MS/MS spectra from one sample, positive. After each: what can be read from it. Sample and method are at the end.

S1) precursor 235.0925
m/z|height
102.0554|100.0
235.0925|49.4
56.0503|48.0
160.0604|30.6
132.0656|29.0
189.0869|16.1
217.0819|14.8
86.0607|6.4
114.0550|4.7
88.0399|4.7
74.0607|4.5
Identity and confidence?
Neutral losses: H2O to 217.0819, CH2O2 to 189.0869, C2H5NO2 to 160.0604. Assigned ions: 217.0819 C8H13N2O5+, 189.0869 C7H13N2O4+, 160.0604 C6H10NO4+, 132.0656 C5H10NO3+, 102.0554 C4H8NO2+, 56.0503 C3H6N+. [M+H]+ of C8H14N2O6, probably Ethylenediaminetriacetic acid, O=C(O)CNCCN(CC(=O)O)CC(=O)O. Estimated probability 0.71. It comes off at 80 s.
Candidates for C8H14N2O6 [M+H]+, with the chance of each: Ethylenediaminetriacetic acid, O=C(O)CNCCN(CC(=O)O)CC(=O)O: 0.71; not listed: 0.29

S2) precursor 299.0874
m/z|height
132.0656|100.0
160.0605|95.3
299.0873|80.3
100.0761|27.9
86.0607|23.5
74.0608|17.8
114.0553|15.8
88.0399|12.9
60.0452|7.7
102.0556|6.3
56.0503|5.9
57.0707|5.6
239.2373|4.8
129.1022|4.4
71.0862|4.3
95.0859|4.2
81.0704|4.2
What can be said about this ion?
By mass alone: 132.0656 C5H10NO3+, 114.0553 C5H8NO2+, 100.0761 C5H10NO+, 86.0607 C4H8NO+, 74.0608 C3H8NO+. It comes off at 83 s.

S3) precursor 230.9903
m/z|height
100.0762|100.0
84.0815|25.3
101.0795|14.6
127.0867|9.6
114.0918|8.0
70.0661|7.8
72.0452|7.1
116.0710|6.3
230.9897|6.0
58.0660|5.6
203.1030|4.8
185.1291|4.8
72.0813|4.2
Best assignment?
No confident match or formula. It comes off at 81 s.

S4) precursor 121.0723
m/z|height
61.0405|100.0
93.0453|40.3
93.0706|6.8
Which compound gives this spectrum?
Best ion formula, uncertain: C2H9N4O2+. Estimated probability 0.64. It comes off at 80 s.

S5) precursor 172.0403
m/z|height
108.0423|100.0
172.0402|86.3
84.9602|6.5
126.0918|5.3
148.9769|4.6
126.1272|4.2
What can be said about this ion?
Best ion formula, uncertain: C5H11NNaO2S+. A better scan would help confirm this. Estimated probability 0.72. It comes off at 80 s.

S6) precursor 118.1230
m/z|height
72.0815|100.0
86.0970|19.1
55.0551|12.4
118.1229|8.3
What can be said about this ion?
Neutral losses: CH4O to 86.0970, C2H6O to 72.0815. Main product ions: 86.0970 C5H12N+, 72.0815 C4H10N+, 55.0551 C4H7+. Ion C6H16NO+, likely [M+H]+ of C6H15NO; structure open. Estimated probability 0.76. It comes off at 84 s.

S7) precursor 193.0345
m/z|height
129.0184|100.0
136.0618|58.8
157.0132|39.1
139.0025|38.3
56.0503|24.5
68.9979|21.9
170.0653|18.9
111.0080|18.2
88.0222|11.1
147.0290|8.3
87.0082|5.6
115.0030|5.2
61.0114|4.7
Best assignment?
Neutral losses: 2 H2O to 157.0132, 3 H2O to 139.0025, CH2O2 + H2O to 129.0184. Fragment formulas: 157.0132 C6H5O5+, 129.0184 C5H5O4+. [M+H]+ of C6H8O7, probably Citric acid, O=C(O)CC(O)(CC(=O)O)C(=O)O. Class: Carboxylic acids and derivatives. Estimated probability 0.71. It comes off at 83 s.
Candidates for C6H8O7 [M+H]+, with the chance of each: Citric acid, O=C(O)CC(O)(CC(=O)O)C(=O)O: 0.71; 2-[(3R)-3,5,5-trihydroxy-2-oxooxolan-3-yl]acetic acid, O=C(O)CC1(O)CC(O)(O)OC1=O: 0.09; 2-(dioxiran-3-ylmethyl)-2-hydroxybutanedioic acid, O=C(O)CC(O)(CC1OO1)C(=O)O: 0.09; not listed: 0.11

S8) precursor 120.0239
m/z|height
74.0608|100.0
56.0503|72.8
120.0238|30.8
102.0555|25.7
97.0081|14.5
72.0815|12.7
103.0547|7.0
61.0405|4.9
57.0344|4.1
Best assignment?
No confident match or formula. It comes off at 87 s.

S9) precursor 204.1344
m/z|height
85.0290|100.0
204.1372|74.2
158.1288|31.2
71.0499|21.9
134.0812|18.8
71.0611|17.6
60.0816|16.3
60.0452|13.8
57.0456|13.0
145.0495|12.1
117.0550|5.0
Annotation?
Neutral losses: CH2O2 to 158.1288. By mass alone: 134.0812 C5H12NO3+, 117.0550 C5H9O3+, 85.0290 C4H5O2+, 71.0611 C3H7N2+, 71.0499 C4H7O+. It comes off at 87 s.

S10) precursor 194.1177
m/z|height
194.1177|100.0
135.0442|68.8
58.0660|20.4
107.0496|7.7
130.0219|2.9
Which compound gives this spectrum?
Neutral losses: C3H9N to 135.0442. Fragments: 135.0442 C8H7O2+, 107.0496 C7H7O+, 58.0660 C3H8N+. Tentatively (4-carboxyphenyl)methyl-trimethylazanium, C[N+](C)(C)Cc1ccc(C(=O)O)cc1 (C11H16NO2, [M]+). Estimated probability 0.57. It comes off at 80 s.
Candidates for C11H16NO2 [M]+, with the chance of each: (4-carboxyphenyl)methyl-trimethylazanium, C[N+](C)(C)Cc1ccc(C(=O)O)cc1: 0.57; (3-carboxyphenyl)methyl-trimethylazanium, C[N+](C)(C)Cc1cccc(C(=O)O)c1: 0.06; not listed: 0.37

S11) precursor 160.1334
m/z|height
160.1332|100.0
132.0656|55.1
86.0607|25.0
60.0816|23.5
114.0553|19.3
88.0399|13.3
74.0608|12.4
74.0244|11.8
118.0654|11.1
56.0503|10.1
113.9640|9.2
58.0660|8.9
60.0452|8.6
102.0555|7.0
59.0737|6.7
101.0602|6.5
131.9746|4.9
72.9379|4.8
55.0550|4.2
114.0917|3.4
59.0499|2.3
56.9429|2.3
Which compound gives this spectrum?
Neutral losses: C3H9N to 101.0602. Main product ions: 88.0399 C3H6NO2+, 86.0607 C4H8NO+, 74.0608 C3H8NO+, 74.0244 C2H4NO2+, 60.0816 C3H10N+, 56.0503 C3H6N+. Ion formula C8H18NO2+; adduct and structure open. Estimated probability 0.97. It comes off at 80 s.

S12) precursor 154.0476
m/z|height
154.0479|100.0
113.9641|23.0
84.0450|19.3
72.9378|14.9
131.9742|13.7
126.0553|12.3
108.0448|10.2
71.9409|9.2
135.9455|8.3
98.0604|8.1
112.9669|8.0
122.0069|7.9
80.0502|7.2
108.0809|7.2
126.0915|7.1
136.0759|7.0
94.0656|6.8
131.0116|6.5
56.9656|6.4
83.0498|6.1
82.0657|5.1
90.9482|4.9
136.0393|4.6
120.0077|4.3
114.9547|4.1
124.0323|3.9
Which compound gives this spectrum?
Ion formula C5H9NNaO3+; adduct and structure open. This ion alone may not settle the call. It comes off at 86 s.

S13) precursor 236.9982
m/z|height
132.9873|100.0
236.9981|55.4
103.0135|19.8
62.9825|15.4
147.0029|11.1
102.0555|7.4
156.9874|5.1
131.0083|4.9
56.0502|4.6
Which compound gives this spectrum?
Formula candidates: C7H10O5PS+, score 0.25. It comes off at 81 s.

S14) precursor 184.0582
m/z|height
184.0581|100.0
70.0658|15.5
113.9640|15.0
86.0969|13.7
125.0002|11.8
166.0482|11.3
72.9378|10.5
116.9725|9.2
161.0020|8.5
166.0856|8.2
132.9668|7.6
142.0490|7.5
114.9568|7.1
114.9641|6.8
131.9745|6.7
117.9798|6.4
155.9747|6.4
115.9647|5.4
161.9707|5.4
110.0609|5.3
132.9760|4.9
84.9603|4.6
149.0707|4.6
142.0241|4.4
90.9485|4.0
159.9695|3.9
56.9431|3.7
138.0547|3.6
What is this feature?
Neutral losses: H2O to 166.0482, C2H2O to 142.0490. Best ion formula, uncertain: C6H11NNaO4+. A better scan would help confirm this. It comes off at 86 s.

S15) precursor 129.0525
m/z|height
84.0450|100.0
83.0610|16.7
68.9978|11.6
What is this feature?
By mass alone: 84.0450 C4H6NO+, 83.0610 C4H7N2+. It comes off at 83 s.

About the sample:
Species: Homo sapiens
Study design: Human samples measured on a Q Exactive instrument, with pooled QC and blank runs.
Method: Q Exactive
Dataset: data grenoble-08-06-2020-blabla
